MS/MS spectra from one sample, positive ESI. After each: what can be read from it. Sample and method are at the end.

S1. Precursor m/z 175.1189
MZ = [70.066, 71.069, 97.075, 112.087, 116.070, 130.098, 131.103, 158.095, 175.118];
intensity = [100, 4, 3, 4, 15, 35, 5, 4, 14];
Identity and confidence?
[M+H]+ of C6H14N4O2, probably Arginine, NC(N)=NCCCC(N)C(=O)O. RT = 13 s

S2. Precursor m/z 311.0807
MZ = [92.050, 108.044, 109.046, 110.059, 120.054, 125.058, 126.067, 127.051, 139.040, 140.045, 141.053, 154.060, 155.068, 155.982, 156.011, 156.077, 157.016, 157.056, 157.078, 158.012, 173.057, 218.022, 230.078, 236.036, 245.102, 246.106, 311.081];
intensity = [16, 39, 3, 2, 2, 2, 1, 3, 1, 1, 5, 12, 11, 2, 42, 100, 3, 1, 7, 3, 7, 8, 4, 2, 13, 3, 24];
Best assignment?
[M+H]+ of C12H14N4O4S, probably Sulfadimethoxine, COc1cc(NS(=O)(=O)c2ccc(N)cc2)nc(OC)n1. Class: Benzene and substituted derivatives. Confidence 0.79. RT = 261 s.
Fragment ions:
92.050 C6H6N+
108.044 C6H6NO+
155.068 C6H9N3O2+•
156.011 C6H6NO2S+
156.077 C6H10N3O2+
245.102 C12H13N4O2+ (H2O2S lost)
311.081 precursor
Possible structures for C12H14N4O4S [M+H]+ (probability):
Sulfadimethoxine, COc1cc(NS(=O)(=O)c2ccc(N)cc2)nc(OC)n1: 0.79
sulphamoprine, COc1cc(OC)nc(NS(=O)(=O)c2ccc(N)cc2)n1: 0.09
Sulfadoxine, COc1ncnc(NS(=O)(=O)c2ccc(N)cc2)c1OC: 0.05
none of these: 0.07

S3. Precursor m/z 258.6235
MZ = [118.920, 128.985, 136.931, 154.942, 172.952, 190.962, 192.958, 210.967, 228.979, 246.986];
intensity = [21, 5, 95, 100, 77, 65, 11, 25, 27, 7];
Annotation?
Likely inorganic or metal-containing ion. Confidence 0.80. RT = 400 s

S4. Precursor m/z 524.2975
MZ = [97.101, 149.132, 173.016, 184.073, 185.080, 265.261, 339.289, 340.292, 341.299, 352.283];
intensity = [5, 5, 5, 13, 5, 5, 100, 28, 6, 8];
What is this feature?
A weak lead: LPS 18:1, C24H46NO9P, [M+H]+. Confidence 0.64. RT = 416 s.
Fragment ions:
97.101 C7H13+
149.132 C11H17+
184.073 C5H15NO4P+
185.080 C9H13O4+
339.289 C21H39O3+

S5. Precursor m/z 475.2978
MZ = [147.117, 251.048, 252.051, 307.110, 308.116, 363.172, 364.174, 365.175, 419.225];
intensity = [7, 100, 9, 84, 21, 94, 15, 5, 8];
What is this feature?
Ion C28H44O4P+, likely [M+H]+ of C28H43O4P; structure open. Confidence 0.89. RT = 499 s.
Fragment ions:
147.117 C11H15+
251.048 C12H12O4P+
307.110 C16H20O4P+
363.172 C20H28O4P+
Possible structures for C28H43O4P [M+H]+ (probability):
bis(2,4-ditert-butylphenyl) hydrogen phosphate, CC(C)(C)c1ccc(OP(=O)(O)Oc2ccc(C(C)(C)C)cc2C(C)(C)C)c(C(C)(C)C)c1: 0.30
bis(2,6-ditert-butylphenyl) hydrogen phosphate, CC(C)(C)c1cccc(C(C)(C)C)c1OP(=O)(O)Oc1c(C(C)(C)C)cccc1C(C)(C)C: 0.07
CC(C)(C)CC(C)(C)c1ccc(OP(=O)(O)Oc2ccc(C(C)(C)CC(C)(C)C)cc2)cc1: 0.04
bis(3,5-ditert-butylphenyl) hydrogen phosphate, CC(C)(C)c1cc(OP(=O)(O)Oc2cc(C(C)(C)C)cc(C(C)(C)C)c2)cc(C(C)(C)C)c1: 0.03
none of these: 0.56

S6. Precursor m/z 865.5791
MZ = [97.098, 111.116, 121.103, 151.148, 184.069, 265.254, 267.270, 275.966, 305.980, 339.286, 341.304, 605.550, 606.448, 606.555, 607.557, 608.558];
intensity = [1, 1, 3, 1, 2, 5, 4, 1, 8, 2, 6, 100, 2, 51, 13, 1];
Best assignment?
Probably PI 36:1, C45H85O13P, as [M+H]+. Another ion of the same compound would help confirm this. Confidence 0.84. RT = 561 s.
Fragment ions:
341.304 C21H41O3+
605.550 C39H73O4+

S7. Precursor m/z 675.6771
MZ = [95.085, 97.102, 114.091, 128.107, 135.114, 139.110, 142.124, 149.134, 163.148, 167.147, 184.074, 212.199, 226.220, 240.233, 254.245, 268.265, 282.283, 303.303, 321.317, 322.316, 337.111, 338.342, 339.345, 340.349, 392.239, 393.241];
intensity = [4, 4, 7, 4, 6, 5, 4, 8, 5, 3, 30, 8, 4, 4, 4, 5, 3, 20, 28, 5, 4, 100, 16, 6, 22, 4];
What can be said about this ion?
A weak lead: FA 22:1 amide, C22H43NO, [2M+H]+. Another ion of the same compound would help confirm this. Confidence 0.78. RT = 586 s.
Fragment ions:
97.102 C7H13+
114.091 C6H12NO+
128.107 C7H14NO+
163.148 C12H19+
240.233 C15H30NO+
303.303 C22H39+
338.342 C22H44NO+

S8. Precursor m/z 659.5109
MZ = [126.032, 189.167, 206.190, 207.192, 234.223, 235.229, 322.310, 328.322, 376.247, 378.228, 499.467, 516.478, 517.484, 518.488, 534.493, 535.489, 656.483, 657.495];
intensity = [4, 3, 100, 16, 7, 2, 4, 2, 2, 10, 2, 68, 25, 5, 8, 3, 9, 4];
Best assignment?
Ion C36H72N2O6P+, likely [M+H]+ of C36H71N2O6P; structure open. Confidence 0.78. RT = 596 s.
Fragment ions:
206.190 C14H24N+
322.310 C21H40NO+
516.478 C34H62NO2+

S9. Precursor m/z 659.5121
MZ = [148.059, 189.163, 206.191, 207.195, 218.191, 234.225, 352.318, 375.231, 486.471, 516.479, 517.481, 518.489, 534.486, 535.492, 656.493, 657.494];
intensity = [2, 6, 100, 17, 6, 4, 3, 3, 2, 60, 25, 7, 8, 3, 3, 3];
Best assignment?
Ion C36H72N2O6P+, likely [M+H]+ of C36H71N2O6P; structure open. Confidence 0.78. RT = 600 s.
Fragment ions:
189.163 C14H21+
206.191 C14H24N+
218.191 C15H24N+
516.479 C34H62NO2+
534.486 C34H64NO3+

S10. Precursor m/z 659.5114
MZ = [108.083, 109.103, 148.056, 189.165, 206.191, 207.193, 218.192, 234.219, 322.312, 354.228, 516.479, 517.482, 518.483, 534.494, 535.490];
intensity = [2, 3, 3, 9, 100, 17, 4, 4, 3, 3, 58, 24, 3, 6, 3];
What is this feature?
Ion C36H72N2O6P+, likely [M+H]+ of C36H71N2O6P; structure open. Confidence 0.79. RT = 602 s.
Fragment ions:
206.191 C14H24N+
516.479 C34H62NO2+

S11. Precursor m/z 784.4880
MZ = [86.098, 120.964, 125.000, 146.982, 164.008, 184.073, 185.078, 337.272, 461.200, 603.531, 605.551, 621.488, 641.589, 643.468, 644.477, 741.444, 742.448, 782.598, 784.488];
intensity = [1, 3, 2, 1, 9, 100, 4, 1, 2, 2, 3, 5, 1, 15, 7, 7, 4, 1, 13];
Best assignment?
Ion formula probably C43H72NNaO8P+. Confidence 0.68. RT = 603 s.
Fragment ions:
164.008 C2H8NNaO4P+
621.488 C41H65O4+
643.468 C41H64NaO4+
741.444 C41H67NaO8P+ (C2H5N lost)
784.488 precursor

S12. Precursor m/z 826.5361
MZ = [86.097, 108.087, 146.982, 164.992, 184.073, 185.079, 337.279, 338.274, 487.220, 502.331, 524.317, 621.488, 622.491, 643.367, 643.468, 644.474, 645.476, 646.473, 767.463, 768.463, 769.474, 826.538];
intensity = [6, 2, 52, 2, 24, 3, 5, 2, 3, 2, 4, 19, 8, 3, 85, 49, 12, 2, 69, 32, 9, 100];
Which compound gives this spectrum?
Ion C46H78NNaO8P+, likely [M+Na]+ of C46H78NO8P; structure open. A better scan would help confirm this. Confidence 0.90. RT = 628 s.
Fragment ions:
146.982 C2H5NaO4P+
621.488 C41H65O4+
767.463 C43H69NaO8P+ (C3H9N lost)
826.538 precursor

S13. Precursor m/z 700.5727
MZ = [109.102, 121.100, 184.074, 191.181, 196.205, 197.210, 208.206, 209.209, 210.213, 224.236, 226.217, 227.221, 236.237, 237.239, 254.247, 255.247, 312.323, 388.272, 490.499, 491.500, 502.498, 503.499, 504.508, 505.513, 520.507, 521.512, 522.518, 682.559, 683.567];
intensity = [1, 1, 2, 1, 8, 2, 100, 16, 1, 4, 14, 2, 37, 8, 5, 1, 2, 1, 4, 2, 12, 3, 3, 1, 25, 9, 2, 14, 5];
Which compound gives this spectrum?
Probably HexCer 34:1;O2, C40H77NO8, as [M+H]+. Confidence 0.86. RT = 629 s.
Fragment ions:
196.205 C13H26N+
208.206 C14H26N+
226.217 C14H28NO+
236.237 C16H30N+
254.247 C16H32NO+
502.498 C34H64NO+
520.507 C34H66NO2+
682.559 C40H76NO7+ (H2O lost)

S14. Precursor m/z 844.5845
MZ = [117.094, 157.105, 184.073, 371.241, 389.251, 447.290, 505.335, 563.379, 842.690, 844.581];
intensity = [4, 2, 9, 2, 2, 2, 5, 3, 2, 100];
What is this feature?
Ion formula probably C49H83NO8P+. A better scan would help confirm this. RT = 633 s

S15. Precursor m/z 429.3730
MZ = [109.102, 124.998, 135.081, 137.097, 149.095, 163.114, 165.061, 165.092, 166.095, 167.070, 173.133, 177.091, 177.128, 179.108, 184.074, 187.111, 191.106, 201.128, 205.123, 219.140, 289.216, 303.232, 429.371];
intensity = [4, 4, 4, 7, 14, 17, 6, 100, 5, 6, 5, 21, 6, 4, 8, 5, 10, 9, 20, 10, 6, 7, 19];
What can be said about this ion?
Ion formula C29H49O2+; adduct and structure open. A better scan would help confirm this. Confidence 0.96. RT = 640 s.
Fragment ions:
109.102 C8H13+
135.081 C9H11O+
137.097 C9H13O+
165.092 C10H13O2+
173.133 C13H17+
177.091 C11H13O2+
187.111 C13H15O+
191.106 C12H15O2+
289.216 C19H29O2+
303.232 C20H31O2+
429.371 precursor

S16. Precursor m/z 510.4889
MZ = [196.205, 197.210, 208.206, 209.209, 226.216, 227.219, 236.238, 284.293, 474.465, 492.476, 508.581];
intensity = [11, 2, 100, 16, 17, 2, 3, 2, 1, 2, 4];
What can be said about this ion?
Probably Cer 32:1;O2, C32H63NO3, as [M+H]+. Confidence 0.75. RT = 648 s.
Fragment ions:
208.206 C14H26N+
226.216 C14H28NO+

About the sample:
Source given for the study: food metagenome
Mass spectrometer: maXis
Study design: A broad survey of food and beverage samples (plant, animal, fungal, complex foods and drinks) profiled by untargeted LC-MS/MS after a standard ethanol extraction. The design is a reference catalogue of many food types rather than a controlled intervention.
Run details: method: C18 reverse phase UHPLC, ESI positive, Bruker maXis impact HD; extract: ethanol-water (19:1); material: Cricket; setting: solid material, frozen
Data set: GFOP - Food - Beverage - Data set 1
